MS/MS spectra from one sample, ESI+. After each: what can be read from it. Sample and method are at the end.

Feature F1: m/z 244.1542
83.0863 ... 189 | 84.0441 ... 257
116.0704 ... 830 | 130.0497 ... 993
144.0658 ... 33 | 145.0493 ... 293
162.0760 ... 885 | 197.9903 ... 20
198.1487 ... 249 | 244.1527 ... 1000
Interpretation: Neutral losses: CH2O2 to 198.1487. Fragments with one fitting formula: 162.0760 C6H12NO4+, 145.0493 C6H9O4+, 130.0497 C5H8NO3+, 116.0704 C5H10NO2+, 84.0441 C4H6NO+. Formula: undetermined. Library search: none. It comes off at 2.9 min.

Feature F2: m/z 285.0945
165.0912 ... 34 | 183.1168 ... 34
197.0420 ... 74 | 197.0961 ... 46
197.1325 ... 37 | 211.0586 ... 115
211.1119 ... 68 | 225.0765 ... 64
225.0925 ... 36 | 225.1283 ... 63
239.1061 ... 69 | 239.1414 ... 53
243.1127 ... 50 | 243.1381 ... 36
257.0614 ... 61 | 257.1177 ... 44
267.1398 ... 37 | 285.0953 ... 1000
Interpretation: Probably not a sample metabolite as such: calcium adduct ion, CaC11H21N2O2S+. It comes off at 8.2 min.

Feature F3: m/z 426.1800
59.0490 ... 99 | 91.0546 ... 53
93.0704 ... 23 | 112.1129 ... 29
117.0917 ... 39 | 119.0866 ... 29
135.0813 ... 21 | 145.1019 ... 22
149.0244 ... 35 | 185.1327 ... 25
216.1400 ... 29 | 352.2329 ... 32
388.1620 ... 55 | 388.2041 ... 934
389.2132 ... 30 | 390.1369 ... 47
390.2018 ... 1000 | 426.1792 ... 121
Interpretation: Fragments with one fitting formula: 91.0546 C7H7+, 59.0490 C3H7O+. Formula: undetermined. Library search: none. It comes off at 11.4 min.

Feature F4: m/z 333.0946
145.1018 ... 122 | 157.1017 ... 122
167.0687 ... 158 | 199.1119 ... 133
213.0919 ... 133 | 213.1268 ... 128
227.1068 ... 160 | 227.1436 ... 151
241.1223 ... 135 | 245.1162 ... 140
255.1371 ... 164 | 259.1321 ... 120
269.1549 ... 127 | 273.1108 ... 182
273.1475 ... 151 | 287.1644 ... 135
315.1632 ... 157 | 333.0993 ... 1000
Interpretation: Probably not a sample metabolite as such: calcium adduct ion, CaC15H21N2O2S+. It comes off at 12.0 min.

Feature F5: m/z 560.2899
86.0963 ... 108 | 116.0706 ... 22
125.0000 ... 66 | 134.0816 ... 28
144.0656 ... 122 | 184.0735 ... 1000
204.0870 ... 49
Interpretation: Fragments with one fitting formula: 144.0656 C6H10NO3+, 86.0963 C5H12N+. Formula: undetermined. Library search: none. It comes off at 18.1 min.

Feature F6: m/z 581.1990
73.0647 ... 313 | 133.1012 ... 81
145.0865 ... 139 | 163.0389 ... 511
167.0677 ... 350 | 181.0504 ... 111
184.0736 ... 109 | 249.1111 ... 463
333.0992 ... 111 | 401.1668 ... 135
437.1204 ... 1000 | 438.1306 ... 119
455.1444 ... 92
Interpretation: Fragments with one fitting formula: 133.1012 C10H13+, 73.0647 C4H9O+. Formula: undetermined. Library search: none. It comes off at 19.7 min.

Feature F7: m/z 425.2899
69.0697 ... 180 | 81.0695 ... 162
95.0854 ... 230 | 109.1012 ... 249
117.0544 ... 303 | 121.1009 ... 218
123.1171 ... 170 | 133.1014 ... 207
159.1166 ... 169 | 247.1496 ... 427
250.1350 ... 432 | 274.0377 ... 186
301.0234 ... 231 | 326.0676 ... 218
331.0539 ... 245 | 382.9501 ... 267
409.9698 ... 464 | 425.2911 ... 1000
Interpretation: Tentative composition C24H41O6+. It comes off at 20.4 min.

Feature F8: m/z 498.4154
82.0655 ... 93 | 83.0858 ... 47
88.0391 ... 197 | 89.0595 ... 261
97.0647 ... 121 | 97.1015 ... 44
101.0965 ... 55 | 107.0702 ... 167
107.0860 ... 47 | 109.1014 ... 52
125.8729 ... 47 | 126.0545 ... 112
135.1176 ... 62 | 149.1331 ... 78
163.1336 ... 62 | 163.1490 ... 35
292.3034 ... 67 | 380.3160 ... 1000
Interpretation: Tentative composition C29H56NO5+. It comes off at 22.4 min.
Annotated peaks: 82.0655: C5H8N+; 83.0858: C6H11+; 88.0391: C3H6NO2+; 97.0647: C6H9O+; 97.1015: C7H13+; 101.0965: C6H13O+; 107.0702: C4H11O3+; 107.0860: C8H11+; 109.1014: C8H13+; 126.0545: C6H8NO2+; 135.1176: C10H15+; 149.1331: C11H17+; 163.1336: C8H19O3+; 380.3160: C23H42NO3+

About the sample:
Source given for the study: environmental samples
Mass spectrometer: Q Exactive
Preparation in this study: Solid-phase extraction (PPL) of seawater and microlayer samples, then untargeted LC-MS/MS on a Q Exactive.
Material: total organic matter
Setting: seaspray mesocosm
Extract: solid-phase extraction (PPL)
Project: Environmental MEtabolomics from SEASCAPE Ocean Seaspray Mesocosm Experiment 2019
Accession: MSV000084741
